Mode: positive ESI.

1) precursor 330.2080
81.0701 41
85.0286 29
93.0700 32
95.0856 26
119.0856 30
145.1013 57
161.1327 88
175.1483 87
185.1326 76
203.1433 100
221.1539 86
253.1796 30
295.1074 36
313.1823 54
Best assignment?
Precursor loses NH3 to 313.1823. Candidate ion formulas, none certain: C17H32NO3S+ (92% of fragment height); C20H28NO3+ (86% of fragment height). If C17H32NO3S+: fragment formulas: 313.1823 C17H29O3S+, 253.1796 C15H25O3+, 221.1539 C14H21O2+, 203.1433 C14H19O+, 185.1326 C14H17+, 175.1483 C13H19+, 161.1327 C12H17+, 145.1013 C11H13+, 119.0856 C9H11+, 95.0856 C7H11+, 93.0700 C7H9+, 85.0286 C4H5O2+, 81.0701 C6H9+. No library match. tR 3.6 min.

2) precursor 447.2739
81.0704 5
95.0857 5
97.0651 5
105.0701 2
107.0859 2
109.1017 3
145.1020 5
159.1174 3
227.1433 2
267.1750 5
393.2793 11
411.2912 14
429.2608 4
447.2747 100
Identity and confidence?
Best ion formula, uncertain: C26H39O6+. tR 4.6 min.
Peaks:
  81.0704 C6H9+
  95.0857 C7H11+
  97.0651 C6H9O+
  105.0701 C8H9+
  107.0859 C8H11+
  109.1017 C8H13+
  145.1020 C11H13+
  159.1174 C12H15+
  227.1433 C16H19O+
  267.1750 C19H23O+ (C7H16O5 lost)
  447.2747 precursor

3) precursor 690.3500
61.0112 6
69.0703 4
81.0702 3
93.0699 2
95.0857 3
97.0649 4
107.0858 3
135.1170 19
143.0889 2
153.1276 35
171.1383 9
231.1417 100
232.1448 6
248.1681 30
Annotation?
By mass alone: 135.1170 C10H15+. Candidate ion formulas, none certain: C33H56NO12S+ (98% of fragment height). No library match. tR 3.6 min.

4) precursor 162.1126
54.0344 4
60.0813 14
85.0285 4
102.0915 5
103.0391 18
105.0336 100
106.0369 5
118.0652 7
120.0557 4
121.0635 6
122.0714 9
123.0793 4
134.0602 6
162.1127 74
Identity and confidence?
The ion is C7H16NO3+. tR 5.9 min.

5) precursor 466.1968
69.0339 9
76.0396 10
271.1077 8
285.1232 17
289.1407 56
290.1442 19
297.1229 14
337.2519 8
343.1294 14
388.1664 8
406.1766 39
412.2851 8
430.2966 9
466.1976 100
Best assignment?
Best ion formula, uncertain: C25H28N3O6+. tR 3.7 min.
Peaks:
  69.0339 C4H5O+
  76.0396 C2H6NO2+
  271.1077 C15H15N2O3+ (C10H13NO3 lost)
  285.1232 C16H17N2O3+ (C9H11NO3 lost)
  289.1407 C12H21N2O6+ (C13H7N lost)
  297.1229 C17H17N2O3+ (C8H11NO3 lost)
  343.1294 C18H19N2O5+ (C7H9NO lost)
  388.1664 C23H22N3O3+ (C2H6O3 lost)
  406.1766 C23H24N3O4+ (C2H4O2 lost)
  466.1976 precursor
Structure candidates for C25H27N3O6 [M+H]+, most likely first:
  Uroerythrin, C=CC1=C(C)C(=O)N=C1C=c1[nH]c(=Cc2[nH]c(O)c(C)c2CCC(=O)O)c(CCC(=O)O)c1C 10%
  C=CC1=C(C)C(=Cc2[nH]c(C=C3NC(=O)C(C)=C3CCC(=O)O)c(CCC(=O)O)c2C)NC1=O 6%
  C=CC1=C(C)C(=O)NC1=Cc1[nH]c(C=C2NC(=O)C(C)=C2CCC(=O)O)c(CCC(=O)O)c1C 5%
  C=CC1=C(C)C(C=c2[nH]c(=Cc3[nH]c(O)c(C)c3CCC(=O)O)c(CCC(=O)O)c2C)=NC1=O 4%
  not listed 75%

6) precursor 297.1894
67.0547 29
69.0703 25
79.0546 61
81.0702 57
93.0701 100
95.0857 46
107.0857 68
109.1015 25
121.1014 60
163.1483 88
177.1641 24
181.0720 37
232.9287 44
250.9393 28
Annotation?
By mass alone: 163.1483 C12H19+, 121.1014 C9H13+, 109.1015 C8H13+, 107.0857 C8H11+, 95.0857 C7H11+, 93.0701 C7H9+, 81.0702 C6H9+, 79.0546 C6H7+, 69.0703 C5H9+, 67.0547 C5H7+. Candidate ion formulas, none certain: C17H29O2S+ (85% of fragment height). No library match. tR 4.7 min.

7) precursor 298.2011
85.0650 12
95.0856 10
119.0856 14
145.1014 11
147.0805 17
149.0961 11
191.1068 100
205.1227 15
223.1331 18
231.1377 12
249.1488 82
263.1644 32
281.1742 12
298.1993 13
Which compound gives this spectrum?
Likely formula C16H24O4 ([M+NH4]+, ion C16H28NO4+). tR 5.0 min.
Peaks:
  85.0650 C5H9O+
  95.0856 C7H11+
  119.0856 C9H11+ (C7H17NO4 lost)
  145.1014 C11H13+ (C5H15NO4 lost)
  147.0805 C10H11O+ (C6H17NO3 lost)
  149.0961 C10H13O+ (C6H15NO3 lost)
  205.1227 C13H17O2+ (C3H11NO2 lost)
  223.1331 C13H19O3+ (C3H9NO lost)
  231.1377 C15H19O2+ (CH9NO2 lost)
  249.1488 C15H21O3+ (CH7NO lost)
  263.1644 C16H23O3+ (H2O + NH3 lost)
  281.1742 C16H25O4+ (NH3 lost)
  298.1993 precursor

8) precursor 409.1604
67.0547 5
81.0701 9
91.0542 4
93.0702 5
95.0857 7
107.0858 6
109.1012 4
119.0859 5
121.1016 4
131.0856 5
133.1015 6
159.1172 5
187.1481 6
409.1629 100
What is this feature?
By mass alone: 159.1172 C12H15+, 133.1015 C10H13+, 131.0856 C10H11+, 121.1016 C9H13+, 119.0859 C9H11+, 109.1012 C8H13+, 107.0858 C8H11+, 95.0857 C7H11+, 93.0702 C7H9+, 91.0542 C7H7+, 81.0701 C6H9+, 67.0547 C5H7+. Commonly read as 91.0542 (benzyl or tropylium), though other structures fit. Candidate ion formulas, none certain: C19H25N2O8+ (100% of fragment height). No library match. tR 4.4 min.

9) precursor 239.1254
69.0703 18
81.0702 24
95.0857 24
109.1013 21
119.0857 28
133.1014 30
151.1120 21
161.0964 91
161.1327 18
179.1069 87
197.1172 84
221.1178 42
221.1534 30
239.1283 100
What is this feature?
By mass alone: 109.1013 C8H13+, 95.0857 C7H11+, 81.0702 C6H9+, 69.0703 C5H9+. Candidate ion formulas, none certain: C11H20NaO4+ (81% of fragment height). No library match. tR 3.3 min.

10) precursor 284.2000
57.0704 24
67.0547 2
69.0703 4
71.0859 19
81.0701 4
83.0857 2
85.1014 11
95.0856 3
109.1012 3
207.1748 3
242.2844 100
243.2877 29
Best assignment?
By mass alone: 85.1014 C6H13+, 71.0859 C5H11+, 57.0704 C4H9+. Formula: undetermined. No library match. tR 5.4 min.

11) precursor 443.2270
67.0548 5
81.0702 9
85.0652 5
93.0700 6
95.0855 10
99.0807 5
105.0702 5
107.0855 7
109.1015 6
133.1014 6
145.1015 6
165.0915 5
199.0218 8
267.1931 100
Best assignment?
Likely formula C20H36O9 ([M+Na]+, ion C20H36NaO9+). Class: Fatty Acyls. This ion alone may not settle the call. tR 4.1 min.
Peaks:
  67.0548 C5H7+
  81.0702 C6H9+
  85.0652 C5H9O+
  93.0700 C7H9+
  95.0855 C7H11+
  99.0807 C6H11O+
  105.0702 C8H9+
  107.0855 C8H11+
  109.1015 C8H13+
  133.1014 C10H13+
  145.1015 C11H13+
  165.0915 C10H13O2+
  199.0218 C6H8NaO6+
  267.1931 C14H28NaO3+ (C6H8O6 lost)

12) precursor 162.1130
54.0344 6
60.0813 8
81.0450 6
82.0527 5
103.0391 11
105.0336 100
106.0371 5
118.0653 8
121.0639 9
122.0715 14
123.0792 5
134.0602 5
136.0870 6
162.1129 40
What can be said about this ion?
The ion is C7H16NO3+. Some main peaks are unassigned, so the spectrum may be mixed. tR 7.5 min.

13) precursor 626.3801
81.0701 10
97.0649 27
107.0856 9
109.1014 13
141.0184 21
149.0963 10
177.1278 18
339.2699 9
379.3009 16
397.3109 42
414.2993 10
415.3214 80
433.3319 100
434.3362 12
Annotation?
By mass alone: 109.1014 C8H13+, 107.0856 C8H11+, 81.0701 C6H9+. Formula: undetermined. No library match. tR 4.1 min.

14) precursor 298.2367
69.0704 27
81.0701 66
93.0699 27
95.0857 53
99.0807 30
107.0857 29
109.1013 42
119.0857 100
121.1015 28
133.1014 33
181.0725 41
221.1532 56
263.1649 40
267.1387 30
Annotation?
Best ion formula, uncertain: C17H32NO3+. tR 4.9 min.
Peaks:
  69.0704 C5H9+
  81.0701 C6H9+
  93.0699 C7H9+
  95.0857 C7H11+
  99.0807 C6H11O+ (C11H21NO2 lost)
  107.0857 C8H11+ (C9H21NO3 lost)
  109.1013 C8H13+ (C9H19NO3 lost)
  119.0857 C9H11+ (C8H21NO3 lost)
  121.1015 C9H13+ (C8H19NO3 lost)
  133.1014 C10H13+ (C7H19NO3 lost)
  221.1532 C14H21O2+ (C3H11NO lost)

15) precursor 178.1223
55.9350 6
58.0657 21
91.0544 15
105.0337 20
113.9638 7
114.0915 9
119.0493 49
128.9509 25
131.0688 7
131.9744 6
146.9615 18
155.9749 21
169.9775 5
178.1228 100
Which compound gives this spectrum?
[M]+ of C11H16NO; best candidate, uncertain: trimethyl(phenacyl)azanium, C[N+](C)(C)CC(=O)c1ccccc1. tR 7.8 min.
Peaks:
  58.0657 C3H8N+ (C8H8O lost)
  91.0544 C7H7+ (C4H9NO lost)
  105.0337 C7H5O+ (C4H11N lost)
  114.0915 C6H12NO+ (C5H4 lost)
  119.0493 C8H7O+ (C3H9N lost)
  178.1228 precursor
Structure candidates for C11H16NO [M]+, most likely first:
  trimethyl(phenacyl)azanium, C[N+](C)(C)CC(=O)c1ccccc1 70%
  not listed 30%

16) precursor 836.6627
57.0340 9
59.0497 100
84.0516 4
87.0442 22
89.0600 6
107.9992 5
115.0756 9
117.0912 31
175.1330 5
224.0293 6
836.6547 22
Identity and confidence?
Probably HexCer 41:1;O3, C47H91NO9, as [M+Na]+. This ion alone may not settle the call. tR 6.4 min.
Peaks:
  57.0340 C3H5O+
  59.0497 C3H7O+
  87.0442 C4H7O2+
  115.0756 C6H11O2+
  117.0912 C6H13O2+
  175.1330 C9H19O3+
  836.6547 precursor

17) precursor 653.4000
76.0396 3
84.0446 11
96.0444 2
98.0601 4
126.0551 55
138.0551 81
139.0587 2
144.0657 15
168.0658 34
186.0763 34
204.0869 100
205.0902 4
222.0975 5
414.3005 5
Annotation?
[M+H]+ of C34H56N2O10; a weak lead is CC(=O)NC1C(OC2CCC3(C)C(C2)CC(O)C2C3CCC3(C)C(C(C)CCC(=O)NCC(=O)O)CCC23)OC(CO)C(O)C1O or something close to it. Class: Steroids and steroid derivatives. tR 3.4 min.
Peaks:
  84.0446 C4H6NO+
  126.0551 C6H8NO2+
  138.0551 C7H8NO2+
  144.0657 C6H10NO3+
  168.0658 C8H10NO3+
  186.0763 C8H12NO4+
  204.0869 C8H14NO5+
  222.0975 C8H16NO6+
  414.3005 C26H40NO3+
Structure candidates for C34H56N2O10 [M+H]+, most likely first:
  CC(=O)NC1C(OC2CC3CC(O)CCC3(C)C3CCC4(C)C(C(C)CCC(=O)NCC(=O)O)CCC4C23)OC(CO)C(O)C1O 30%
  CC(=O)NC1C(OC2CCC3(C)C(C2)CC(O)C2C3CCC3(C)C(C(C)CCC(=O)NCC(=O)O)CCC23)OC(CO)C(O)C1O 20%
  not listed 50%

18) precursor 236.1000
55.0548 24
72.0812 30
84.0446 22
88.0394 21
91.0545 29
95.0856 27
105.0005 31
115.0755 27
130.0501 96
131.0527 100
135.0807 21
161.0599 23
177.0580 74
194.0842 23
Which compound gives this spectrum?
By mass alone: 130.0501 C5H8NO3+, 88.0394 C3H6NO2+, 84.0446 C4H6NO+, 72.0812 C4H10N+, 55.0548 C4H7+. Commonly read as 84.0446 (glutamate or glutamine fragment), though other structures fit. Formula: undetermined. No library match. tR 8.8 min.

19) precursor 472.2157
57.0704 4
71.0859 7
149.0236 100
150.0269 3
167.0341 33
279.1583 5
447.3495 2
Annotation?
Likely formula C22H30O10 ([M+NH4]+, ion C22H34NO10+). Class: Organooxygen compounds. tR 4.4 min.
Peaks:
  71.0859 C5H11+
  149.0236 C8H5O3+
  167.0341 C8H7O4+
  279.1583 C16H23O4+ (C6H11NO6 lost)
Structure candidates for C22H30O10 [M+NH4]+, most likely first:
  CCCCC(CC)COC(=O)c1ccccc1C(=O)OC1OC(C(=O)O)C(O)C(O)C1O 28%
  not listed 72%

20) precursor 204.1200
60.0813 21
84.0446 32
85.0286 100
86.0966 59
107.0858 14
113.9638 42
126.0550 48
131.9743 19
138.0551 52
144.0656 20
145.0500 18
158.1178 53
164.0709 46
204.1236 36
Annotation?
By mass alone: 144.0656 C6H10NO3+, 60.0813 C3H10N+. Formula: undetermined. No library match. tR 5.0 min.

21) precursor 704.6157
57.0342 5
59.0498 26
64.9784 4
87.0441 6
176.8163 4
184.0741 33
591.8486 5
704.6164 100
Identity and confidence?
By mass alone: 87.0441 C4H7O2+, 59.0498 C3H7O+, 57.0342 C3H5O+. Candidate ion formulas, none certain: C44H82NO5+ (71% of fragment height). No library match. tR 6.3 min.

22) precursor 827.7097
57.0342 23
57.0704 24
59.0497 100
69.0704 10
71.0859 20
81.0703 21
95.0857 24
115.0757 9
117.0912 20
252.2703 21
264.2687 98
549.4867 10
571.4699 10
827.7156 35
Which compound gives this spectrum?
Tentatively the lipid HexCer 42:2;O2 (C48H91NO8, [M+NH4]+). tR 7.4 min.
Peaks:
  57.0342 C3H5O+
  57.0704 C4H9+
  59.0497 C3H7O+
  69.0704 C5H9+
  71.0859 C5H11+
  81.0703 C6H9+
  95.0857 C7H11+
  115.0757 C6H11O2+
  117.0912 C6H13O2+
  252.2703 C17H34N+
  264.2687 C18H34N+
  571.4699 C32H63N2O6+
  827.7156 precursor

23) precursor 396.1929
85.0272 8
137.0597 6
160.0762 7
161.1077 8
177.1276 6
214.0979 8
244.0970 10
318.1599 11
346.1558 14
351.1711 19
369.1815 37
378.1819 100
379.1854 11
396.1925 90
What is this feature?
Best ion formula, uncertain: C22H26N3O4+. tR 3.5 min.
Peaks:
  137.0597 C8H9O2+
  160.0762 C10H10NO+
  161.1077 C10H13N2+
  177.1276 C12H17O+
  214.0979 C12H12N3O+ (C10H14O3 lost)
  244.0970 C14H14NO3+ (C8H12N2O lost)
  318.1599 C20H20N3O+ (C2H6O3 lost)
  346.1558 C21H20N3O2+ (CH6O2 lost)
  351.1711 C21H23N2O3+ (CH3NO lost)
  369.1815 C21H25N2O4+ (HCN lost)
  378.1819 C22H24N3O3+ (H2O lost)
  396.1925 precursor

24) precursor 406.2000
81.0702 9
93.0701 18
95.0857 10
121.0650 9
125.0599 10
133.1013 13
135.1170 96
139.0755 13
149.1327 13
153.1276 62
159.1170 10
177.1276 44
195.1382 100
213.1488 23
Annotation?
By mass alone: 159.1170 C12H15+, 149.1327 C11H17+, 135.1170 C10H15+, 133.1013 C10H13+, 95.0857 C7H11+, 93.0701 C7H9+, 81.0702 C6H9+. Candidate ion formulas, none certain: C25H28NO4+ (100% of fragment height). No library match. tR 3.5 min.

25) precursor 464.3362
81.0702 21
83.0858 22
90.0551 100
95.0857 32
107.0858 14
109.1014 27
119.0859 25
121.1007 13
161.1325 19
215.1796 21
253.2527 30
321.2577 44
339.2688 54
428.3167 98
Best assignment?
Likely Ala-DCA, CC(NC(=O)CCC(C)C1CCC2C3CCC4CC(O)CCC4(C)C3CC(O)C12C)C(=O)O or a close isomer (C27H45NO5, [M+H]+). tR 4.8 min.
Peaks:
  81.0702 C6H9+
  83.0858 C6H11+
  90.0551 C3H8NO2+
  95.0857 C7H11+
  107.0858 C8H11+
  109.1014 C8H13+
  119.0859 C9H11+
  121.1007 C9H13+
  161.1325 C12H17+
  215.1796 C16H23+
  253.2527 C17H33O+
  321.2577 C24H33+ (C3H13NO5 lost)
  339.2688 C24H35O+ (C3H11NO4 lost)
  428.3167 C27H42NO3+ (2 H2O lost)

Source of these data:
Organism or sample type: Homo sapiens
Mass spectrometer: Q Exactive
Study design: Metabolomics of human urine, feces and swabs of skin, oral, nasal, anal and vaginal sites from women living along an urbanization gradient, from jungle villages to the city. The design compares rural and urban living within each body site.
Extract: methanol
Method: C18 positive ESI, Q Exactive
Material: urine
Clinical group: healthy
Study: Amerindians UrbanizationGradient
